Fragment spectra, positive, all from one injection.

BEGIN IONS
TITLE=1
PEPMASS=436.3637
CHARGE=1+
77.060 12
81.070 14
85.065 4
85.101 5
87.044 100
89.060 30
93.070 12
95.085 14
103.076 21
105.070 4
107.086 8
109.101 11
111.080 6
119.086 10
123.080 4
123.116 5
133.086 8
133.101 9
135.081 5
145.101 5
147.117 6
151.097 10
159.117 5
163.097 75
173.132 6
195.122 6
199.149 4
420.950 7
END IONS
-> Ranked ion formulas (unconfirmed): C23H50NO6+ (score 0.80, explains 97%). If right, neutral C23H46O6, [M+NH4]+. Under C23H50NO6+: main product ions: 199.149 C15H19+, 195.122 C8H19O5+, 173.132 C13H17+, 163.097 C7H15O4+, 159.117 C12H15+, 151.097 C6H15O4+, 147.117 C11H15+, 145.101 C11H13+, 135.081 C9H11O+, 123.116 C9H15+, 123.080 C8H11O+, 119.086 C9H11+, 111.080 C7H11O+, 109.101 C8H13+, 107.086 C8H11+, 105.070 C8H9+, 103.076 C5H11O2+, 95.085 C7H11+, 93.070 C7H9+, 87.044 C4H7O2+, 85.101 C6H13+, 85.065 C5H9O+, 81.070 C6H9+, 77.060 C3H9O2+. Observed at 11.5 min.

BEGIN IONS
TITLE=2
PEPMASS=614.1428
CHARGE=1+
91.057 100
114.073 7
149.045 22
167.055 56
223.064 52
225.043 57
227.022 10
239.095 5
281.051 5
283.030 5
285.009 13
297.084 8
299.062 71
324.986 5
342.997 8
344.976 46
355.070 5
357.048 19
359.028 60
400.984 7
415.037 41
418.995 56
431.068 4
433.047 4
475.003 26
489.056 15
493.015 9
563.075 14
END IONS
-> Likely siloxane background ion. Confidence 0.95. Observed at 11.5 min.

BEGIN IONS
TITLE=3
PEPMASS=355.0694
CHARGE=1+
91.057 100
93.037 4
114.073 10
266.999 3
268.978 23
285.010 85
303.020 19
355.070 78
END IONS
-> Likely siloxane background ion. Confidence 0.95. Observed at 11.5 min.

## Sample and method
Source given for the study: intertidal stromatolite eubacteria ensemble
Instrument: Q Exactive
Setting: stromatolite barrage pool
Method: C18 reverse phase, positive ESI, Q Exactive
Material: pool water (dissolved organic matter)
Site: S8
Dataset: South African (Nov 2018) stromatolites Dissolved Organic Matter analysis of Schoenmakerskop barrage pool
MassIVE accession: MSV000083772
